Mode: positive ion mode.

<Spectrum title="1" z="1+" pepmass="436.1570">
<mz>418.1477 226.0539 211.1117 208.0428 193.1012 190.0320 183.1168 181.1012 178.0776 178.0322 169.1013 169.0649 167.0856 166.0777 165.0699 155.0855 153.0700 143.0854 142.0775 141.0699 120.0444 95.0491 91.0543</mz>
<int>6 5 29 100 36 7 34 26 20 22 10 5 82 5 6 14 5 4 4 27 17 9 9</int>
<label>"C25H24NO3S+ (loss of H2O)" "C10H12NO3S+" "C15H15O+" "C10H10NO2S+" "C15H13+" "C10H8NOS+" "C14H15+" "C14H13+" "C14H10+•" "C9H8NOS+" "C13H13+" "C12H9O+" "C13H11+" "" "C13H9+" "C12H11+" "C12H9+" "C11H11+" "" "C11H9+" "C7H6NO+" "C6H7O+" "C7H7+"</label>
</Spectrum>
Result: Tentative composition C25H26NO4S+. Eluted at 316 s.

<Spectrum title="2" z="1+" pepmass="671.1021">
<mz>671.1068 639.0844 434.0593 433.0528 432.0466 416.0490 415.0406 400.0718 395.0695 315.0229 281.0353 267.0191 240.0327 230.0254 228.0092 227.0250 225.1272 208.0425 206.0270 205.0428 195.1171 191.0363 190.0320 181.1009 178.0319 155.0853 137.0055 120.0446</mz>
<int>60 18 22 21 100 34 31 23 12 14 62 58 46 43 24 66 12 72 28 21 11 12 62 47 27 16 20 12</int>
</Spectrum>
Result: By mass alone: 155.0853 C12H11+. Eluted at 322 s.

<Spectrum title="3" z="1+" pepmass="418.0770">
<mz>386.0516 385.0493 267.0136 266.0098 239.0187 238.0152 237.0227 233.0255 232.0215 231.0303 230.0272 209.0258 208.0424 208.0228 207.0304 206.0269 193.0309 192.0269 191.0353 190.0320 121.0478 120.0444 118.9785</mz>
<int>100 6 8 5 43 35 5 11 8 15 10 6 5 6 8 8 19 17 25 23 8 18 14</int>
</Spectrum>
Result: Neutral losses: CH4O to 386.0516, C6H12O6 to 238.0152. Eluted at 317 s.

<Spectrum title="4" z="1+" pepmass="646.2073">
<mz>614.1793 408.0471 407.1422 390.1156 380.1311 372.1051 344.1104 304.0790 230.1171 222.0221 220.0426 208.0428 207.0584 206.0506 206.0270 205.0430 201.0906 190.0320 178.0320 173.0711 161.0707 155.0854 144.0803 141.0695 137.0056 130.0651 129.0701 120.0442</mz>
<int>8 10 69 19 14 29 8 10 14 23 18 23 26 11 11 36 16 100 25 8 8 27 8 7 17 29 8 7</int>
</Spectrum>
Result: By mass alone: 155.0854 C12H11+, 144.0803 C10H10N+, 141.0695 C11H9+, 130.0651 C9H8N+, 129.0701 C10H9+. Often a marker: 130.0651 (indole methylene); isomers are possible. Eluted at 327 s.

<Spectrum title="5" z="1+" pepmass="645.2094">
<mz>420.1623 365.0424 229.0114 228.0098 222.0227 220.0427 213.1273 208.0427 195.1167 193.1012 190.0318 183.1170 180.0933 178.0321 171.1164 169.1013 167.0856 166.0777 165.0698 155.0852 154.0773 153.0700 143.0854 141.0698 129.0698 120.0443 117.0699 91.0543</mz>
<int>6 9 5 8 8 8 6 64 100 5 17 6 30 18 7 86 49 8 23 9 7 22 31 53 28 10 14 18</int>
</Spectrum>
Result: By mass alone: 171.1164 C13H15+, 169.1013 C13H13+, 155.0852 C12H11+, 143.0854 C11H11+, 141.0698 C11H9+, 129.0698 C10H9+, 117.0699 C9H9+, 91.0543 C7H7+. Often a marker: 91.0543 (benzyl or tropylium); isomers are possible. Eluted at 331 s.

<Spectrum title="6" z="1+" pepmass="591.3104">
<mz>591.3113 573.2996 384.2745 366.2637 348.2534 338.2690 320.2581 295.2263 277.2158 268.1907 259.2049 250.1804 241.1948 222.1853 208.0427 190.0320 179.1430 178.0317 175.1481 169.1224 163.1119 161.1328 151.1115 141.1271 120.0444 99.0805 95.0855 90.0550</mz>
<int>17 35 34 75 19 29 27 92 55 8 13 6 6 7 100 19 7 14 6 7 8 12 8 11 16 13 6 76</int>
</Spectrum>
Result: Neutral losses: H2O to 573.2996. By mass alone: 169.1224 C10H17O2+, 163.1119 C11H15O+, 161.1328 C12H17+, 99.0805 C6H11O+, 95.0855 C7H11+, 90.0550 C3H8NO2+. Candidate ion formulas, none certain: C31H47N2O7S+ (score 0.45, explains 100%). Eluted at 336 s.

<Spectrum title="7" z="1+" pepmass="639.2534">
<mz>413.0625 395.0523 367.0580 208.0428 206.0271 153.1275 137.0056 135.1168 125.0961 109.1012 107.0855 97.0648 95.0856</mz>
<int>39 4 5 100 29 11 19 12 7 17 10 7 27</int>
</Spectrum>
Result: By mass alone: 153.1275 C10H17O+, 135.1168 C10H15+, 125.0961 C8H13O+, 109.1012 C8H13+, 107.0855 C8H11+, 97.0648 C6H9O+, 95.0856 C7H11+. Eluted at 335 s.

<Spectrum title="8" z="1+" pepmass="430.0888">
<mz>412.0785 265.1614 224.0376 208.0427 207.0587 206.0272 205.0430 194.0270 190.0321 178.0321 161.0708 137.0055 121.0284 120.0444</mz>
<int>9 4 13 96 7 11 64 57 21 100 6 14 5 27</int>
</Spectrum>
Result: Candidate ion formulas, none certain: C20H20N3O4S2+ (score 0.35, explains 93%). Eluted at 319 s.

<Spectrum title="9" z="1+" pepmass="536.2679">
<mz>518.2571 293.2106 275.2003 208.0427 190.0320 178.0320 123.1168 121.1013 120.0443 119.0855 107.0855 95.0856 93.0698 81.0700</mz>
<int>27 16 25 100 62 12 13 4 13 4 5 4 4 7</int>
<label>"C28H40NO6S+ (loss of H2O)" "C18H29O3+" "C18H27O2+" "C10H10NO2S+" "C10H8NOS+" "C9H8NOS+" "C9H15+" "C9H13+" "C7H6NO+" "C9H11+" "C8H11+" "C7H11+" "C7H9+" "C6H9+"</label>
</Spectrum>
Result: Tentative composition C28H42NO7S+. Eluted at 313 s.

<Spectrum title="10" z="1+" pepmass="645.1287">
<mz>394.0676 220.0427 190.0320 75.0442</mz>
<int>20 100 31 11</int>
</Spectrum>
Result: By mass alone: 75.0442 C3H7O2+. Eluted at 344 s.

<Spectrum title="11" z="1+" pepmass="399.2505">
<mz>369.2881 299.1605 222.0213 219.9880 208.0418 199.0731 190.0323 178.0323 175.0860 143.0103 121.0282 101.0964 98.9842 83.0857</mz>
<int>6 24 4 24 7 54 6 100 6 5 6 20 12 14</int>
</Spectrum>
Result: The ion is C18H40O7P+. Eluted at 317 s.

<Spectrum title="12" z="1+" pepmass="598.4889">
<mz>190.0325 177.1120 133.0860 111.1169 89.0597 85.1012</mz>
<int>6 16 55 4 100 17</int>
<label>"" "" "" "C8H15+" "" "C6H13+"</label>
</Spectrum>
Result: [M+NH4]+ of C31H64O9; a weak lead is CCCCCCCCCCCCCCCOCCOCCOCCOCCOCCOCCOCCOCCO or something close to it. Likely class: Organooxygen compounds. Eluted at 347 s.
Candidates for C31H64O9 [M+NH4]+, with the chance of each: CCCCCCCCCCCCCCCOCCOCCOCCOCCOCCOCCOCCOCCO: 0.66; something else: 0.34

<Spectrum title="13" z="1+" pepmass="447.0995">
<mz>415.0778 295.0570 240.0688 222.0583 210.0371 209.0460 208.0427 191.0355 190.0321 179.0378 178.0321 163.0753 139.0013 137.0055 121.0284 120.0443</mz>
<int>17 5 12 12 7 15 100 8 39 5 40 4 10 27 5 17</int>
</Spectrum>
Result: Candidate ion formulas, none certain: C16H23N4O7S2+ (score 0.11, explains 92%). Eluted at 314 s.

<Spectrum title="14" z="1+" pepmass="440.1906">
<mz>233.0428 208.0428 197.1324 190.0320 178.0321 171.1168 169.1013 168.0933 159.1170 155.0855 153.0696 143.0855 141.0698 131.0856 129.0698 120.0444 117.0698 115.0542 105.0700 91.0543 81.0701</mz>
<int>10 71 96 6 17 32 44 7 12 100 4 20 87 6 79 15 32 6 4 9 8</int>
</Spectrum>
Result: By mass alone: 171.1168 C13H15+, 169.1013 C13H13+, 159.1170 C12H15+, 155.0855 C12H11+, 143.0855 C11H11+, 141.0698 C11H9+, 131.0856 C10H11+, 129.0698 C10H9+, 117.0698 C9H9+, 115.0542 C9H7+, 91.0543 C7H7+, 81.0701 C6H9+. Candidate ion formulas, none certain: C25H30NO4S+ (score 0.08, explains 100%). Eluted at 314 s.

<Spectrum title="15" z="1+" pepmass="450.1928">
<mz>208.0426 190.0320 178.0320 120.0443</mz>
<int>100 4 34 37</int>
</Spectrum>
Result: Candidate ion formulas, none certain: C23H32NO6S+ (score 0.21, explains 100%). Eluted at 320 s.

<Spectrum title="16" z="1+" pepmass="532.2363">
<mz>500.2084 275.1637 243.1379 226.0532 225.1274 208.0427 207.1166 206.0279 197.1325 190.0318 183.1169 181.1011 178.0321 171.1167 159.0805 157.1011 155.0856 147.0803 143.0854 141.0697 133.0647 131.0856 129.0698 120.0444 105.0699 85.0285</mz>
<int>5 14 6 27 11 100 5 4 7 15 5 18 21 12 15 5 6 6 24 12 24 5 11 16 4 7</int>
<label>"C27H34NO6S+ (loss of CH4O)" "C17H23O3+" "C16H19O2+" "C10H12NO3S+" "C16H17O+" "C10H10NO2S+" "C16H15+" "C10H8NO2S+" "C15H17+" "C10H8NOS+" "C14H15+" "C14H13+" "C9H8NOS+" "C13H15+" "C11H11O+" "C12H13+" "C12H11+" "C10H11O+" "C11H11+" "C11H9+" "C9H9O+" "C10H11+" "C10H9+" "C7H6NO+" "C8H9+" "C4H5O2+"</label>
</Spectrum>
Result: Tentative composition C28H38NO7S+. Eluted at 313 s.

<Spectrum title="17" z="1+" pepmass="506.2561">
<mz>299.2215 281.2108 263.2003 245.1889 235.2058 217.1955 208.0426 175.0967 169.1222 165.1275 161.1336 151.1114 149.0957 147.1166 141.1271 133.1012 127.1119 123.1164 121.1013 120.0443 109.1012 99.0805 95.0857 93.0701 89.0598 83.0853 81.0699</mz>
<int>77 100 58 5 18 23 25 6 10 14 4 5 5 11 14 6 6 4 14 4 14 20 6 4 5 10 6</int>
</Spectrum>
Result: Candidate ion formulas, none certain: C27H40NO6S+ (score 0.69, explains 100%); C30H36NO6+ (score 0.30, explains 94%). Top candidate: [M+H]+ of C27H39NO6S. Under C27H40NO6S+: fragments: 299.2215 C17H31O4+, 281.2108 C17H29O3+, 263.2003 C17H27O2+, 245.1889 C17H25O+, 235.2058 C16H27O+, 217.1955 C16H25+, 208.0426 C10H10NO2S+, 175.0967 C8H15O4+, 169.1222 C10H17O2+, 165.1275 C11H17O+, 151.1114 C10H15O+, 149.0957 C10H13O+, 147.1166 C11H15+, 141.1271 C9H17O+, 133.1012 C10H13+, 127.1119 C8H15O+, 123.1164 C9H15+, 121.1013 C9H13+, 120.0443 C7H6NO+, 109.1012 C8H13+, 99.0805 C6H11O+, 95.0857 C7H11+, 93.0701 C7H9+, 83.0853 C6H11+, 81.0699 C6H9+. Eluted at 342 s.

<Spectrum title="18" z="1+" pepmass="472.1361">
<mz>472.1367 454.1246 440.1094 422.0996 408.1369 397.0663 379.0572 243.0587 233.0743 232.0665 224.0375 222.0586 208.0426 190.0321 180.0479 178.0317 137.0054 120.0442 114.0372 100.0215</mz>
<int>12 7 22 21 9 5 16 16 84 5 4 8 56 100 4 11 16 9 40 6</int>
<label>"C23H26N3O4S2+ (precursor)" "C23H24N3O3S2+ (loss of H2O)" "C22H22N3O3S2+ (loss of CH4O)" "C22H20N3O2S2+ (loss of CH6O2)" "C22H22N3O3S+ (loss of CH4OS)" "C20H17N2O3S2+ (loss of C3H9NO)" "C20H15N2O2S2+ (loss of C3H11NO2)" "C13H11N2OS+" "C12H13N2OS+" "" "C10H10NO3S+" "C11H12NO2S+" "C10H10NO2S+" "C10H8NOS+" "C9H10NOS+" "C9H8NOS+" "C7H5OS+" "C7H6NO+" "C5H8NS+" "C4H6NS+"</label>
</Spectrum>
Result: Tentative composition C23H26N3O4S2+. Eluted at 325 s.

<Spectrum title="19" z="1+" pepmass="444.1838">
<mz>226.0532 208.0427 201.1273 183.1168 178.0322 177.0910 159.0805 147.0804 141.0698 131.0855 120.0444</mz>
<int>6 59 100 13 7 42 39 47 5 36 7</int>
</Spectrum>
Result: Candidate ion formulas, none certain: C24H30NO5S+ (score 0.74, explains 97%). Under C24H30NO5S+: main product ions: 226.0532 C10H12NO3S+, 208.0427 C10H10NO2S+, 201.1273 C14H17O+, 183.1168 C14H15+, 178.0322 C9H8NOS+, 177.0910 C11H13O2+, 159.0805 C11H11O+, 147.0804 C10H11O+, 141.0698 C11H9+, 131.0855 C10H11+, 120.0444 C7H6NO+. Eluted at 314 s.

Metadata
Sample origin: Pseudomonas
MS platform: Q Exactive
Fraction: 3
Title: Fractions Pseudomonas
Keywords: Bioactivity guided fractionation
